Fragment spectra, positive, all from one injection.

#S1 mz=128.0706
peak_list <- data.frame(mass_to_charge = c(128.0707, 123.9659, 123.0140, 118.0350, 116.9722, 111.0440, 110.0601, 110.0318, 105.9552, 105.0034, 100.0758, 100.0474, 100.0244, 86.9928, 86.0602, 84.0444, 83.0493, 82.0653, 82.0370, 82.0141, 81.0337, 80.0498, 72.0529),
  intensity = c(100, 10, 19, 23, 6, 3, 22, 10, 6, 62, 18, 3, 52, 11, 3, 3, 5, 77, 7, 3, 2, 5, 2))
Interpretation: Ion formula C6H10NO2+; adduct and structure open. It comes off at 7.1 min.

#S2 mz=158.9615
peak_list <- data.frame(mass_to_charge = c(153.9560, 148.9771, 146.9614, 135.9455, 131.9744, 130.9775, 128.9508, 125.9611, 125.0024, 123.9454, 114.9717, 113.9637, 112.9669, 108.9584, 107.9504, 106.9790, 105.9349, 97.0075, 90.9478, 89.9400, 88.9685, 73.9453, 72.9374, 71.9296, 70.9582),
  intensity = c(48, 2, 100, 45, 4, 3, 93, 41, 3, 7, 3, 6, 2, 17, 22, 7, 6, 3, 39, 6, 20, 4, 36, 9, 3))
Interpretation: Reads as inorganic or metal-containing ion. (p = 0.80). It comes off at 7.2 min.

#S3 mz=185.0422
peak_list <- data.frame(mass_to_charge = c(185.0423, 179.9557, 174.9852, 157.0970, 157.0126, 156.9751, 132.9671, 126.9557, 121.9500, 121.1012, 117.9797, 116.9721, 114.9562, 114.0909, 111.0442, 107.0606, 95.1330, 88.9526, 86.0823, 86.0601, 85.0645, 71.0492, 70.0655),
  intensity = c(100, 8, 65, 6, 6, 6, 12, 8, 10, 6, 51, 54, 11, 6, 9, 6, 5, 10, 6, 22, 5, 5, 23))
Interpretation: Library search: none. Formula: undetermined. By mass alone: 85.0645 C5H9O+, 71.0492 C4H7O+. It comes off at 7.2 min.

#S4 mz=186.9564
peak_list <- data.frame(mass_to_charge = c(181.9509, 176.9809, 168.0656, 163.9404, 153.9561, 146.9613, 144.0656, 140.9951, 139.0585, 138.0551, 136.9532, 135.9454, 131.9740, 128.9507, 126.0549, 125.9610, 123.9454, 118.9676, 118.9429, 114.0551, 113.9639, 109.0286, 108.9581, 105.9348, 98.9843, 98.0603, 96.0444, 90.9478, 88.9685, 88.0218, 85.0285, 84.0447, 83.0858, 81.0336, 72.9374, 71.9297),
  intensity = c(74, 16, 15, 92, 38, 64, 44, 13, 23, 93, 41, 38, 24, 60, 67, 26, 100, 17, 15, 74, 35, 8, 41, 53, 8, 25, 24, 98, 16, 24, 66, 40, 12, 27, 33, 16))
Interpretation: Reads as inorganic or metal-containing ion. (p = 0.80). It comes off at 7.1 min.

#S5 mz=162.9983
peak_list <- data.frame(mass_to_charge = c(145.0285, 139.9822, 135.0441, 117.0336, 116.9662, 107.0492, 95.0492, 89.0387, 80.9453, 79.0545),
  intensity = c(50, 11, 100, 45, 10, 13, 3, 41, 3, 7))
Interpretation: Reads as inorganic or metal-containing ion. A better scan would help confirm this. (p = 0.77). It comes off at 7.1 min.

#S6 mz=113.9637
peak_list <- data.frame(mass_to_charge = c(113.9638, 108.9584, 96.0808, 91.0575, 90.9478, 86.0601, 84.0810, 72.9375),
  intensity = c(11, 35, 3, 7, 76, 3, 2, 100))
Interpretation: Probably not a sample metabolite as such: iron adduct ion, FeC2H4NO+. (p = 0.97). It comes off at 7.1 min.

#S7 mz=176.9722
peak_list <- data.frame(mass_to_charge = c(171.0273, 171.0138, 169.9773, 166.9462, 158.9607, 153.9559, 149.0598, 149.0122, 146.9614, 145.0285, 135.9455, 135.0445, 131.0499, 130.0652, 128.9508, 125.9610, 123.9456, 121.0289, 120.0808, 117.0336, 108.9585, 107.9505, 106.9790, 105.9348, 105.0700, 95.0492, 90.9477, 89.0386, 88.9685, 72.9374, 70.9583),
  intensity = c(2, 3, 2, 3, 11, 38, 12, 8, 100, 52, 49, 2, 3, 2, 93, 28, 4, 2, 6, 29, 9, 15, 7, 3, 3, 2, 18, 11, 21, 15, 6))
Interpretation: Probably not a sample metabolite as such: iron adduct ion, FeC4H6N2ONa+. (p = 0.93). It comes off at 7.2 min.

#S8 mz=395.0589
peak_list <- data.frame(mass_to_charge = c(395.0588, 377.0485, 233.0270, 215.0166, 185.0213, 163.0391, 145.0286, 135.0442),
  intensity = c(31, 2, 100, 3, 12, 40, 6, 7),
  assignment = c("precursor", NA, "C6H10NaO8+", NA, "C9H6NaO3+", "C9H7O3+", "C9H5O2+", "C8H7O2+"))
Interpretation: [M+Na]+ of C15H16O11; best candidate, uncertain: 2-O-caffeoylglucaric acid, O=C(C=Cc1ccc(O)c(O)c1)OC(C(=O)O)C(O)C(O)C(O)C(=O)O. Class: Organooxygen compounds. (p = 0.60). It comes off at 7.2 min.
Ranked candidates for C15H16O11 [M+Na]+: 2-O-caffeoylglucaric acid, O=C(C=Cc1ccc(O)c(O)c1)OC(C(=O)O)C(O)C(O)C(O)C(=O)O, p=0.60; O=C(C=Cc1ccc(O)c(O)c1)OC(=O)C(O)C(O)C(O)C(O)C(=O)O, p=0.04; something else, p=0.36

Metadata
Acquired on: Q Exactive
Study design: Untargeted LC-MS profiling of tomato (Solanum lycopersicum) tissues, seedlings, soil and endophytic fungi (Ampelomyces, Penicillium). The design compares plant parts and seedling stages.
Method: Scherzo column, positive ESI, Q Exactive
Run type: pooled QC
Project: Tomato Endophyte Positive Mode
Repository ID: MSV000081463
